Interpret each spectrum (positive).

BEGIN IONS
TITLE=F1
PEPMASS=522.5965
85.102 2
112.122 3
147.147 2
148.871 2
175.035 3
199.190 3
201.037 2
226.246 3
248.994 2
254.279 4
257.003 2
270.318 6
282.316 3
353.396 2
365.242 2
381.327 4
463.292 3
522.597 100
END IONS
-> Ion formula probably C36H76N+. Observed at 724 s.

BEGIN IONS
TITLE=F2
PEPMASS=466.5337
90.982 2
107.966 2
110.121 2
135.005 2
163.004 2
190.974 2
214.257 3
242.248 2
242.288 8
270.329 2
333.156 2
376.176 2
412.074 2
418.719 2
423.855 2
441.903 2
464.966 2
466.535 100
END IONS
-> Ion formula probably C32H68N+. This scan alone may not settle the call. Observed at 763 s.

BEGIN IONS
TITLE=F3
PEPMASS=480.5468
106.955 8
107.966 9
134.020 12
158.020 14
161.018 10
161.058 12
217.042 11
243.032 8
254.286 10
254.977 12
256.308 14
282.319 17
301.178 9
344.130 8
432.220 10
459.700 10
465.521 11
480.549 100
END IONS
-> Ion formula probably C33H70N+. This scan alone may not settle the call. Some main peaks are unassigned, so the spectrum may be mixed. Observed at 767 s.

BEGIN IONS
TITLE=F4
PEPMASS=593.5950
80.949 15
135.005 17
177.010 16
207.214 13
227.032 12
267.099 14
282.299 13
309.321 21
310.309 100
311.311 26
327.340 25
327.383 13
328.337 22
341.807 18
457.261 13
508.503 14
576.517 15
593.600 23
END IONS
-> Ion formula probably C38H77N2O2+. Observed at 778 s.

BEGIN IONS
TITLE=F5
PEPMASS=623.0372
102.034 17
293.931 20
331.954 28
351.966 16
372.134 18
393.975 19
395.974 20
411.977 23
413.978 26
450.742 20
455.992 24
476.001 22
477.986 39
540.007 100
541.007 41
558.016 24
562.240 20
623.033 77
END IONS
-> By mass alone: 102.034 C7H4N+. Observed at 841 s.

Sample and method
Mass spectrometer: maXis
Run details: run type: blank
Title: CF Strains ASM Media
